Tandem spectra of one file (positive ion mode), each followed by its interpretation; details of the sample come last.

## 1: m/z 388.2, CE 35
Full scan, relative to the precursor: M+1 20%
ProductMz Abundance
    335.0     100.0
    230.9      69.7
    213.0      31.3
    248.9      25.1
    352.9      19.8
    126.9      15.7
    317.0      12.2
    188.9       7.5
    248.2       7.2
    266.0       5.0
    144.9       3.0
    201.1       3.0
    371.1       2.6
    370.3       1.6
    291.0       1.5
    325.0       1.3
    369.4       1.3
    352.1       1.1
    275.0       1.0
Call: Best ion formula, uncertain: C17H26NO9+. The call may need more than this one scan. Eluted at 47.4 min.

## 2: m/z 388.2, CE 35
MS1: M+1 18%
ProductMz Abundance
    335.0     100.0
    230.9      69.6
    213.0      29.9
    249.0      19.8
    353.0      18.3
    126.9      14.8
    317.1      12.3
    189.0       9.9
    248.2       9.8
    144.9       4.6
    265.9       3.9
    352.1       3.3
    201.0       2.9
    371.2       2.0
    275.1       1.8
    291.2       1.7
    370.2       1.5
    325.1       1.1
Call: Best ion formula, uncertain: C17H26NO9+. The call may need more than this one scan. Eluted at 47.6 min.

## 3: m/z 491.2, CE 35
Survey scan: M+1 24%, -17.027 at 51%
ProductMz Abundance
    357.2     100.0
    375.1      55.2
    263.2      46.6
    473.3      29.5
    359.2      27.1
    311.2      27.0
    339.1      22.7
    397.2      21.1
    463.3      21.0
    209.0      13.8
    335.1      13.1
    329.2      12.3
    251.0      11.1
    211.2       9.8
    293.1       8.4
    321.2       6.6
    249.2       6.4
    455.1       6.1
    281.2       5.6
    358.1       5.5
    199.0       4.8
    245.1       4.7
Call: Best ion formula, uncertain: C26H35O9+. The call may need more than this one scan. Eluted at 48.7 min.

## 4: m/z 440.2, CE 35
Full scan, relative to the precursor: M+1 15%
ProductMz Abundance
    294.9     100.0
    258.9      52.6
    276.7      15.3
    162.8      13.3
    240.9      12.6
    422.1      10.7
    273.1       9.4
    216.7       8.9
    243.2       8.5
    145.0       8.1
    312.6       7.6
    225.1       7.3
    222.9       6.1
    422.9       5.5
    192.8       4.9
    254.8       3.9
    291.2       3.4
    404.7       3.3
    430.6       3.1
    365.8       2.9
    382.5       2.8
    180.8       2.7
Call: Best ion formula, uncertain: C19H38NO10+. The call may need more than this one scan. Eluted at 48.7 min.

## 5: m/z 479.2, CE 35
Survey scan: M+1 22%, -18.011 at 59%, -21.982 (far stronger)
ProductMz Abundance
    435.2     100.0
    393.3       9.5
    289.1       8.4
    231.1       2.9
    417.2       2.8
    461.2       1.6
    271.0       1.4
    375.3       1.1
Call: Best ion formula, uncertain: C22H32NaO10+. The call may need more than this one scan. Eluted at 48.8 min.
Structure candidates for C22H32O10 [M+Na]+, most likely first: 10% CC1=CC(=O)CC(C)(C)C1C=CC(C)OC1OC(COC(=O)CC(=O)O)C(O)C(O)C1O (in silico) | 90% none of these

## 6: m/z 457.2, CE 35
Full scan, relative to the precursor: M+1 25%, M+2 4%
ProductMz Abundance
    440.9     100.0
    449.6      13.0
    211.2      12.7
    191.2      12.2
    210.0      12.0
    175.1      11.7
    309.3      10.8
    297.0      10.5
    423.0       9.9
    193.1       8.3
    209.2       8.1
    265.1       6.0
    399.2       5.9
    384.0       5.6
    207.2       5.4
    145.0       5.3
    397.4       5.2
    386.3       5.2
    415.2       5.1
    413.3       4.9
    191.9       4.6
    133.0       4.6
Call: Best ion formula, uncertain: C22H33O10+. The call may need more than this one scan. Eluted at 48.9 min.

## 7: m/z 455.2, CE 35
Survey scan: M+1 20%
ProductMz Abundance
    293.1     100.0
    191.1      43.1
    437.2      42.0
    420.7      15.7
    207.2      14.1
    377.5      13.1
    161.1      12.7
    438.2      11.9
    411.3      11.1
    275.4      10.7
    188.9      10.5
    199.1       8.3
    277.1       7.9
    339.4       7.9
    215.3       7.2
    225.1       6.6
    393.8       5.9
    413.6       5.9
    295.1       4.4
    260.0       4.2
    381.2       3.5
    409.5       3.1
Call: Best ion formula, uncertain: C22H31O10+. The call may need more than this one scan. Eluted at 48.9 min.

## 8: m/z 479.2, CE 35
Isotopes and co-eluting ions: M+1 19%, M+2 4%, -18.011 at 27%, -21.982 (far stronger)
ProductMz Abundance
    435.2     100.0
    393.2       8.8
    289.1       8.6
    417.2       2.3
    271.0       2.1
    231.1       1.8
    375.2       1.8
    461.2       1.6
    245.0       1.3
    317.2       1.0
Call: Best ion formula, uncertain: C22H32NaO10+. The call may need more than this one scan. Eluted at 48.9 min.

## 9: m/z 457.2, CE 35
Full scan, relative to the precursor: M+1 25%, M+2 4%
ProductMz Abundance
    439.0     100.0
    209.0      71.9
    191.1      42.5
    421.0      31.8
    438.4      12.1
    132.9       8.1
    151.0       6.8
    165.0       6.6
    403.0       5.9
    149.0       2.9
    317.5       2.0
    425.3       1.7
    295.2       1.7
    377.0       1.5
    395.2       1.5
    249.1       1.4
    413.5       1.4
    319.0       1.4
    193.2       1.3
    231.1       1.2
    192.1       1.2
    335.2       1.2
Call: Best ion formula, uncertain: C22H33O10+. The call may need more than this one scan. Eluted at 49.0 min.

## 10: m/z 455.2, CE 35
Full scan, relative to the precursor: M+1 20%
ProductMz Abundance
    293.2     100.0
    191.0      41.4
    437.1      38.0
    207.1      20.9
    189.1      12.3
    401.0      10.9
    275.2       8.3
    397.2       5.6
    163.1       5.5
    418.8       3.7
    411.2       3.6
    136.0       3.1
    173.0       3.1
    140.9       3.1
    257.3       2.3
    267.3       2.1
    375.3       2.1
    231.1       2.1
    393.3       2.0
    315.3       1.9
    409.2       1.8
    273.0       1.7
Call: Best ion formula, uncertain: C22H31O10+. The call may need more than this one scan. Eluted at 49.0 min.

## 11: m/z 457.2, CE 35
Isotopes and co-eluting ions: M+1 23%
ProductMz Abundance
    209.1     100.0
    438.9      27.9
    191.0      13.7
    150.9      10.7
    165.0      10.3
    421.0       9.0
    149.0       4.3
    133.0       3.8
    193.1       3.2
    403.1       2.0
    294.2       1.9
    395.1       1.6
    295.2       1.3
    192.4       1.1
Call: Best ion formula, uncertain: C22H33O10+. The call may need more than this one scan. Eluted at 49.0 min.

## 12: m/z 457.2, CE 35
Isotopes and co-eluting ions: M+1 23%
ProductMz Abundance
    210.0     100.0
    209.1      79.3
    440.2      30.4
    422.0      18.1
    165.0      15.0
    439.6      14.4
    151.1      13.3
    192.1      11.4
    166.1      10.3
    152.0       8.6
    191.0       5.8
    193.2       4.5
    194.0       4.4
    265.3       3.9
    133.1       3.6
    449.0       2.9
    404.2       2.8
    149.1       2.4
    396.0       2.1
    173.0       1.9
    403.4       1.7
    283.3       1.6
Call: Best ion formula, uncertain: C22H33O10+. The call may need more than this one scan. Eluted at 49.0 min.

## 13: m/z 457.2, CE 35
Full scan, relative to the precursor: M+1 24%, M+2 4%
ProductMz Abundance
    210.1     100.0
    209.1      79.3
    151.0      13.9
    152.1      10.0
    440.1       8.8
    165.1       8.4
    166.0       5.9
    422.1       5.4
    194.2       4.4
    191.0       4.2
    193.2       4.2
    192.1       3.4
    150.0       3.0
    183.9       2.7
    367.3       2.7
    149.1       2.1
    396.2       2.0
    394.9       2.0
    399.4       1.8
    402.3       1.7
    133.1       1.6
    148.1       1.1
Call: Best ion formula, uncertain: C22H33O10+. The call may need more than this one scan. Eluted at 49.2 min.

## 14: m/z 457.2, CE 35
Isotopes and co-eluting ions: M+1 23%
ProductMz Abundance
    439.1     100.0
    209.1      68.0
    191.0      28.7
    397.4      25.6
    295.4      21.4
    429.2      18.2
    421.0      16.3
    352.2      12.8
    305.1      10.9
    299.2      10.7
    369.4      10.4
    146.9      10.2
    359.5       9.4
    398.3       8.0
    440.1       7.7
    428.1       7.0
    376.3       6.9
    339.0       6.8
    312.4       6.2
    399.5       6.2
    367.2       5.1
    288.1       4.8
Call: Best ion formula, uncertain: C22H33O10+. The call may need more than this one scan. Eluted at 49.6 min.

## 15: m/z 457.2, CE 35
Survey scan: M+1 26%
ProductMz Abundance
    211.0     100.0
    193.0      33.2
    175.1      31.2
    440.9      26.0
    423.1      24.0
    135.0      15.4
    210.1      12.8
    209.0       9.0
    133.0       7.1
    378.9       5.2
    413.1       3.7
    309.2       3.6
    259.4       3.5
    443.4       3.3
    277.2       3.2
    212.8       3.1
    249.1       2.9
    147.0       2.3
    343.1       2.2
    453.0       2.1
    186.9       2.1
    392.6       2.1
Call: Best ion formula, uncertain: C22H33O10+. The call may need more than this one scan. Eluted at 49.9 min.

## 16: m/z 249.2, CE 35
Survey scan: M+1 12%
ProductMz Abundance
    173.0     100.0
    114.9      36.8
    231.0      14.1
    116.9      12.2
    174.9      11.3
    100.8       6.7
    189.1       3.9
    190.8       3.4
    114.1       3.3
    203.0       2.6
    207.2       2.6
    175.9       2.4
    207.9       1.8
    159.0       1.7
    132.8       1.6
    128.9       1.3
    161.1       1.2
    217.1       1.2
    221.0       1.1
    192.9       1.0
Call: Best ion formula, uncertain: C13H29O4+. The call may need more than this one scan. Eluted at 49.9 min.

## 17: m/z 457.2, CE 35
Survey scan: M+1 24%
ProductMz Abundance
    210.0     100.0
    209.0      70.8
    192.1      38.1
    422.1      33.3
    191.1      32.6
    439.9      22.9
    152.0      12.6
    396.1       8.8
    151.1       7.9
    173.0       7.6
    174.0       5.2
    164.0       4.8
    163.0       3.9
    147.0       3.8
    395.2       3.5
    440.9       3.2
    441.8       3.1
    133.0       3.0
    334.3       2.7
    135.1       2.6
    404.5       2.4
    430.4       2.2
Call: Best ion formula, uncertain: C22H33O10+. The call may need more than this one scan. Eluted at 50.0 min.

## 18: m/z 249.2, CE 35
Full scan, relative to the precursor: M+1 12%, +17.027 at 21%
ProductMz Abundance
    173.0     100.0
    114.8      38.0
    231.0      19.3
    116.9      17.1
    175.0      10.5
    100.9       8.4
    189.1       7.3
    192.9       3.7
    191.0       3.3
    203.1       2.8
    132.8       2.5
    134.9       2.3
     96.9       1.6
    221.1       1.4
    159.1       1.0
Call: Best ion formula, uncertain: C13H29O4+. The call may need more than this one scan. Eluted at 50.0 min.

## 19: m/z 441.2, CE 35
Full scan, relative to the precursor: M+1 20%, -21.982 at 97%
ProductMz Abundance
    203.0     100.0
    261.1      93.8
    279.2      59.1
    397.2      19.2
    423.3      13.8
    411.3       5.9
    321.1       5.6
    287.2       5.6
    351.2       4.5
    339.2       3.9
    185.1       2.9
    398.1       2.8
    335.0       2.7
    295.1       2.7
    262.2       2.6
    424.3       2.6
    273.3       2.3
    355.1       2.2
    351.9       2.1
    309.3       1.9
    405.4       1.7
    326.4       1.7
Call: Best ion formula, uncertain: C21H38NaO8+. The call may need more than this one scan. Eluted at 50.1 min.

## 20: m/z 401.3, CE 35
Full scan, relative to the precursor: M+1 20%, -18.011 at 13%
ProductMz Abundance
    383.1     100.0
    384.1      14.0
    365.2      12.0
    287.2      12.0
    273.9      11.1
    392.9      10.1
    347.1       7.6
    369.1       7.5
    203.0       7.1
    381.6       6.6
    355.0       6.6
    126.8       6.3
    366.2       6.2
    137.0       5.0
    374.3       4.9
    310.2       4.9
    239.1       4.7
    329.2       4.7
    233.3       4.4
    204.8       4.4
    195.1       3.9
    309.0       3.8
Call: Best ion formula, uncertain: C21H37O7+. The call may need more than this one scan. Eluted at 50.1 min.

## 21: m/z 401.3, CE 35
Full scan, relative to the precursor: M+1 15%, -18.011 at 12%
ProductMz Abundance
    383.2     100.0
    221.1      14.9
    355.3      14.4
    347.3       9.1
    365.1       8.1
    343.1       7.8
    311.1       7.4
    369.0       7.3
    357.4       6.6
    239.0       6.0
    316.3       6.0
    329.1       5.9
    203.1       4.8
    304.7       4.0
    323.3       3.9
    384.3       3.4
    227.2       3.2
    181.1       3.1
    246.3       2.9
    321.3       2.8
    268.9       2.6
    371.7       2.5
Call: Best ion formula, uncertain: C21H37O7+. The call may need more than this one scan. Eluted at 50.2 min.

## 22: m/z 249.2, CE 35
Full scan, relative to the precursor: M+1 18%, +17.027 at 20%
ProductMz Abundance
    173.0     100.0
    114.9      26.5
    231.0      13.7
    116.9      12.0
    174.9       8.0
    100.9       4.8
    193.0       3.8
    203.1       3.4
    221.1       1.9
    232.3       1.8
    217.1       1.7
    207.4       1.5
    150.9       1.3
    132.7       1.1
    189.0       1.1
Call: Best ion formula, uncertain: C13H29O4+. The call may need more than this one scan. Eluted at 50.5 min.

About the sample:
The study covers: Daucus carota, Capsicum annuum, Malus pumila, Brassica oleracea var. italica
Mass spectrometer: LTQ-FT (Thermo Fisher Scientific)
Run details: tissue: fruit; isolate: KDRI2022_SE62_KP014; organism: Cucurbita maxima
Study: LC-MS analysis of 15 vegetables and fruits
